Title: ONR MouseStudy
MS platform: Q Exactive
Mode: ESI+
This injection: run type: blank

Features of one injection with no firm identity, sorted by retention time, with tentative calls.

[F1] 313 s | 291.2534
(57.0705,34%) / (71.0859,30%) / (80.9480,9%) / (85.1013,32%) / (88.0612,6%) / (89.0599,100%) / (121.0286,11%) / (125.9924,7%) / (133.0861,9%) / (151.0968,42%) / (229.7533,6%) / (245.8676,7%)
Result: Likely 2-[2-(2-decoxyethoxy)ethoxy]ethanol, CCCCCCCCCCOCCOCCOCCO or a close isomer (C16H34O4, [M+H]+). Class: Organooxygen compounds. Confidence 0.73.
Peak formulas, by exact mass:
- 57.0705: C4H9+
- 71.0859: C5H11+
- 85.1013: C6H13+
- 151.0968: C6H15O4+ loss of C10H20
Ranked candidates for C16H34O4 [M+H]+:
- 0.73 2-[2-(2-decoxyethoxy)ethoxy]ethanol, CCCCCCCCCCOCCOCCOCCO
- 0.27 not listed

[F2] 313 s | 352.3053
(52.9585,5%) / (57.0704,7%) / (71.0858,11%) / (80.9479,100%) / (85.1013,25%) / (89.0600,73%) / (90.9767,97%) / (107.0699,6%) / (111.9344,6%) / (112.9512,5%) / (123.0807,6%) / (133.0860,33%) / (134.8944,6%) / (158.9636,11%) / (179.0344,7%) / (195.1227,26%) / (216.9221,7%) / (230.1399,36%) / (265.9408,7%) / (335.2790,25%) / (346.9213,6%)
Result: Ion formula probably C18H42NO5+. This scan alone may not settle the call. Some main peaks are unassigned, so the spectrum may be mixed.

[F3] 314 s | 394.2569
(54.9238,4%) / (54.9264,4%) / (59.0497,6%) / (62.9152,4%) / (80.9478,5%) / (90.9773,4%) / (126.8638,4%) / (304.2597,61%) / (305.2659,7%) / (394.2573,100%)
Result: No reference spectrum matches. Formula candidates: C22H36NO5+, score 0.09. Fragments with one fitting formula: 59.0497 C3H7O+.

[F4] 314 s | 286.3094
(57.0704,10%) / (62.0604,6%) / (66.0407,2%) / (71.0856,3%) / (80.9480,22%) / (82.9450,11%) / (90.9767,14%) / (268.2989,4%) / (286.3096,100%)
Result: Ion formula probably C18H40NO+. This spectrum alone may not be enough to confirm it.

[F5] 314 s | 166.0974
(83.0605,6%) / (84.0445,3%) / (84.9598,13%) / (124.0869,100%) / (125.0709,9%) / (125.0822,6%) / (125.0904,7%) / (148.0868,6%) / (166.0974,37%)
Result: Ion C8H12N3O+, likely [M+H]+ of C8H11N3O; structure open. Confidence 0.86.
Peak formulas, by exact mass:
- 83.0605: C4H7N2+ loss of C4H5NO
- 124.0869: C6H10N3+ loss of C2H2O
- 125.0709: C6H9N2O+ loss of C2H3N
- 148.0868: C8H10N3+ loss of H2O
- 166.0974: precursor
Ranked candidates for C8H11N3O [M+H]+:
- 0.08 N-(2,4-diaminophenyl)acetamide, CC(=O)Nc1ccc(N)cc1N
- 0.05 CC(=O)Nc1cnc(C)nc1C (in silico)
- 0.03 N-(2,5-dimethylpyrimidin-4-yl)acetamide, CC(=O)Nc1nc(C)ncc1C (in silico)
- 0.84 not listed

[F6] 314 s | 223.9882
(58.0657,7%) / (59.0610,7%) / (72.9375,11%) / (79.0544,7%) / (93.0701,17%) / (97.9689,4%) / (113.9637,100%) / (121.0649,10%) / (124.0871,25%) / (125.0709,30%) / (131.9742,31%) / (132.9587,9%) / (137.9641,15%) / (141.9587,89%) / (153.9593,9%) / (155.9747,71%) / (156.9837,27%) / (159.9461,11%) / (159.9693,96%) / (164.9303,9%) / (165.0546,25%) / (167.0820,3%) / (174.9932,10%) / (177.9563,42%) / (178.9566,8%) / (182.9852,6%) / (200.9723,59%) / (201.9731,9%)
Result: Reads as inorganic or metal-containing ion. Confidence 0.80.

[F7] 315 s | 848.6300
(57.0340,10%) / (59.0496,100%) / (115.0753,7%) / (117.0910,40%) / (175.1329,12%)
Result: Likely CC(O)COC(C)COC(C)COC(C)COC(C)COC(C)COC(C)COC(C)COC(C)COC(C)COC(C)COC(C)COC(C)COC(C)CO (C42H86O15, [M+NH4]+). Class: Organooxygen compounds. Confidence 0.80.
Peak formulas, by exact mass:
- 57.0340: C3H5O+
- 59.0496: C3H7O+
- 115.0753: C6H11O2+
- 117.0910: C6H13O2+
- 175.1329: C9H19O3+
Ranked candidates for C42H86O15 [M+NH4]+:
- 0.80 CC(O)COC(C)COC(C)COC(C)COC(C)COC(C)COC(C)COC(C)COC(C)COC(C)COC(C)COC(C)COC(C)COC(C)CO
- 0.20 not listed

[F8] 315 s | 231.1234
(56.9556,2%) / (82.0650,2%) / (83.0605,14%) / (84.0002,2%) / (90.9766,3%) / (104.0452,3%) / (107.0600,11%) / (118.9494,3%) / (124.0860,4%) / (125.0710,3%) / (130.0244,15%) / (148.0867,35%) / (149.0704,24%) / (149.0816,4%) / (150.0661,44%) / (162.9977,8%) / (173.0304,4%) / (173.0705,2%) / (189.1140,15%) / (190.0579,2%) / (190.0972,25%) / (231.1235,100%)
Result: Ion formula probably C12H15N4O+. This scan alone may not settle the call. Confidence 0.89.
Peak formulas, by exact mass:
- 82.0650: C5H8N+ loss of C7H7N3O
- 83.0605: C4H7N2+ loss of C8H8N2O
- 107.0600: C6H7N2+ loss of C6H8N2O
- 124.0860: C6H10N3+ loss of C6H5NO
- 125.0710: C6H9N2O+ loss of C6H6N2
- 148.0867: C8H10N3+ loss of C4H5NO
- 149.0704: C8H9N2O+ loss of C4H6N2
- 149.0816: C7H9N4+ loss of C5H6O
- 150.0661: C7H8N3O+ loss of C5H7N
- 173.0705: C10H9N2O+ loss of C2H6N2
- 189.1140: C10H13N4+ loss of C2H2O
- 190.0972: C10H12N3O+ loss of C2H3N
- 231.1235: precursor

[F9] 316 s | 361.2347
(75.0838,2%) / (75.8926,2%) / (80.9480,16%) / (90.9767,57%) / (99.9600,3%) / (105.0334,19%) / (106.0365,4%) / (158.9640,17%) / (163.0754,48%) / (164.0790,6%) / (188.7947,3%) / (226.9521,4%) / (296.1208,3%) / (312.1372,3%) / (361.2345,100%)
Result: Ion formula probably C20H34NaO4+. This scan alone may not settle the call.

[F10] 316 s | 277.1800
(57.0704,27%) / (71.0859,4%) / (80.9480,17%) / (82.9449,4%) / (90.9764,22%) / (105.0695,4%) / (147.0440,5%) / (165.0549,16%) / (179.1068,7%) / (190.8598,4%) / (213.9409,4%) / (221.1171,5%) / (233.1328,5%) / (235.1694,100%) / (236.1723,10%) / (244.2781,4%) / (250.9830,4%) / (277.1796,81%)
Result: Ion C17H25O3+, likely [M+H]+ of C17H24O3; structure open. Confidence 0.75.
Peak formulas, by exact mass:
- 57.0704: C4H9+
- 105.0695: C8H9+ loss of C9H16O3
- 147.0440: C9H7O2+ loss of C8H18O
- 165.0549: C9H9O3+ loss of C8H16
- 179.1068: C11H15O2+ loss of C6H10O
- 221.1171: C13H17O3+ loss of C4H8
- 235.1694: C15H23O2+ loss of C2H2O
- 277.1796: precursor
Ranked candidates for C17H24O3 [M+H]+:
- 0.38 (2,6-ditert-butyl-4-formylphenyl) acetate, CC(=O)Oc1c(C(C)(C)C)cc(C=O)cc1C(C)(C)C
- 0.05 (2,4-ditert-butyl-6-formylphenyl) acetate, CC(=O)Oc1c(C=O)cc(C(C)(C)C)cc1C(C)(C)C
- 0.03 (3,6-ditert-butyl-2-formylphenyl) acetate, CC(=O)Oc1c(C(C)(C)C)ccc(C(C)(C)C)c1C=O
- 0.03 CC(=O)OC=C1C=C(C(C)(C)C)C(=O)C(C(C)(C)C)=C1
- 0.51 not listed

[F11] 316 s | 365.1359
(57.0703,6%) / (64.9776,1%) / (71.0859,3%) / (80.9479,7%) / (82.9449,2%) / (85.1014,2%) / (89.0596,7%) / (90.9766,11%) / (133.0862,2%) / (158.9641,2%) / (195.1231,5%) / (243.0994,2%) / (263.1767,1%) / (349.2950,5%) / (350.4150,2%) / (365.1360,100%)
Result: Ion formula C20H22NaO5+; adduct and structure open. This ion alone may not settle the call.

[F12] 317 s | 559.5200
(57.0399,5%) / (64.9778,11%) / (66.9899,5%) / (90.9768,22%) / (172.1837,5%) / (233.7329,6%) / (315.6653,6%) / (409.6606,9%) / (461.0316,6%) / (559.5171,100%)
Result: Ion formula C34H68N2NaO2+; adduct and structure open. This ion alone may not settle the call.

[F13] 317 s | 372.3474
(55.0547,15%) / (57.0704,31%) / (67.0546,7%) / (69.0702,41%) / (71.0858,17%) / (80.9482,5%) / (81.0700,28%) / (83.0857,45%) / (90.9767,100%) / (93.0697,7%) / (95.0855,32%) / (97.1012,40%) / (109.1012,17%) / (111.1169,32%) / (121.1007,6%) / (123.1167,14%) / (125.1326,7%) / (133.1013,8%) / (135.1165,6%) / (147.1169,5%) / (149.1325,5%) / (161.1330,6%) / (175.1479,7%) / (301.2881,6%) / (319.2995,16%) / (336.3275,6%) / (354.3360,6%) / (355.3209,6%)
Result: Ion formula C22H46NO3+; adduct and structure open. Confidence 0.99.
Peak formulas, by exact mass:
- 55.0547: C4H7+
- 57.0704: C4H9+
- 67.0546: C5H7+
- 69.0702: C5H9+
- 71.0858: C5H11+
- 81.0700: C6H9+
- 83.0857: C6H11+
- 93.0697: C7H9+
- 95.0855: C7H11+
- 97.1012: C7H13+
- 109.1012: C8H13+
- 111.1169: C8H15+
- 121.1007: C9H13+
- 123.1167: C9H15+
- 125.1326: C9H17+
- 133.1013: C10H13+
- 135.1165: C10H15+
- 147.1169: C11H15+
- 149.1325: C11H17+
- 161.1330: C12H17+
- 175.1479: C13H19+ loss of C9H27NO3
- 301.2881: C22H37+ loss of H9NO3
- 319.2995: C22H39O+ loss of 2 H2O + NH3
- 336.3275: C22H42NO+ loss of 2 H2O
- 354.3360: C22H44NO2+ loss of H2O
- 355.3209: C22H43O3+ loss of NH3

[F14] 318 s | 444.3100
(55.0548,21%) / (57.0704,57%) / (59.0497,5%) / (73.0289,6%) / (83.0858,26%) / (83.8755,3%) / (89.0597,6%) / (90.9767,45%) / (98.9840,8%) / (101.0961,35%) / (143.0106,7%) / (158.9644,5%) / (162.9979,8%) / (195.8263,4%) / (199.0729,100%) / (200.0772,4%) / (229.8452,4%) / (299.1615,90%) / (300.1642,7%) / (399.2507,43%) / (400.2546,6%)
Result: Ion C20H47NO7P+, likely [M+NH4]+ of C20H43O7P; structure open. Confidence 0.86.
Peak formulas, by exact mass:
- 55.0548: C4H7+
- 57.0704: C4H9+
- 59.0497: C3H7O+
- 73.0289: C3H5O2+
- 83.0858: C6H11+
- 89.0597: C4H9O2+
- 98.9840: H4O4P+
- 101.0961: C6H13O+
- 143.0106: C2H8O5P+
- 199.0729: C6H16O5P+
- 299.1615: C12H28O6P+ loss of C8H19NO
- 399.2507: C18H40O7P+ loss of C2H7N

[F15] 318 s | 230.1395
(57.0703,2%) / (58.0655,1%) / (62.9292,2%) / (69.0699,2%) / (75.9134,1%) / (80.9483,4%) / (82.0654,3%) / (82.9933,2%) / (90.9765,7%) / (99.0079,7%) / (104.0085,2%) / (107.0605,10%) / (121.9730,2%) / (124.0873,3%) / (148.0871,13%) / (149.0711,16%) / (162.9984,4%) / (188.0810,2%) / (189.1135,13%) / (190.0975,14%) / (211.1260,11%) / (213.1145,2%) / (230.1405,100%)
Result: Ion formula probably C12H16N5+.

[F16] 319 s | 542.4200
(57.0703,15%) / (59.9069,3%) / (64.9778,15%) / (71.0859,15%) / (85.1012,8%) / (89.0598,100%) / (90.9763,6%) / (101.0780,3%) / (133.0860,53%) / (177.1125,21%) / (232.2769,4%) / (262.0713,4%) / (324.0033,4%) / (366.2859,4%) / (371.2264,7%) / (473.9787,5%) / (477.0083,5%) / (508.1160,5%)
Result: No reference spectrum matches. No formula scored well. Fragments with one fitting formula: 89.0598 C4H9O2+, 85.1012 C6H13+, 71.0859 C5H11+, 57.0703 C4H9+.

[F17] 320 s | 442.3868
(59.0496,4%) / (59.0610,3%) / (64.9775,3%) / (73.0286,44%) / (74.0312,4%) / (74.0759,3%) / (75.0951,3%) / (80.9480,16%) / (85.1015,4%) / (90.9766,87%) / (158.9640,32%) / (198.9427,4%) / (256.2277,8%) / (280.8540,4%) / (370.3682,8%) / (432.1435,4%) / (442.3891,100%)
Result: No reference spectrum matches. No formula scored well. Fragments with one fitting formula: 73.0286 C3H5O2+, 59.0496 C3H7O+.

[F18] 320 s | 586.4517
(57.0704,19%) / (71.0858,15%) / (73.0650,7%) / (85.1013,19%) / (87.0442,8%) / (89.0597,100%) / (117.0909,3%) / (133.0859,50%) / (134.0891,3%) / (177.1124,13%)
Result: [M+NH4]+ of C29H60O10; a weak lead is CCCCCCCCCCCOCCOCCOCCOCCOCCOCCOCCOCCOCCO or something close to it. Class: Organooxygen compounds. Confidence 0.53.
Peak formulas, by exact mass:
- 57.0704: C4H9+
- 71.0858: C5H11+
- 73.0650: C4H9O+
- 85.1013: C6H13+
- 87.0442: C4H7O2+
- 89.0597: C4H9O2+
- 133.0859: C6H13O3+
- 177.1124: C8H17O4+
Ranked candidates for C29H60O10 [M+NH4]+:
- 0.53 CCCCCCCCCCCOCCOCCOCCOCCOCCOCCOCCOCCOCCO
- 0.47 not listed

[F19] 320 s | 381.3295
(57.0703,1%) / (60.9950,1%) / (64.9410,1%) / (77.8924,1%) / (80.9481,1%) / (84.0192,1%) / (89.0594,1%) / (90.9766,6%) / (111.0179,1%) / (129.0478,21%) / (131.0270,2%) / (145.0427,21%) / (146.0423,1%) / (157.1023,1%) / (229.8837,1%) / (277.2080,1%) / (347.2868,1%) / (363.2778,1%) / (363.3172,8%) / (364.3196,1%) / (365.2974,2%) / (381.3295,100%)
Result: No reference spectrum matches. No formula scored well. Fragments with one fitting formula: 89.0594 C4H9O2+, 57.0703 C4H9+.
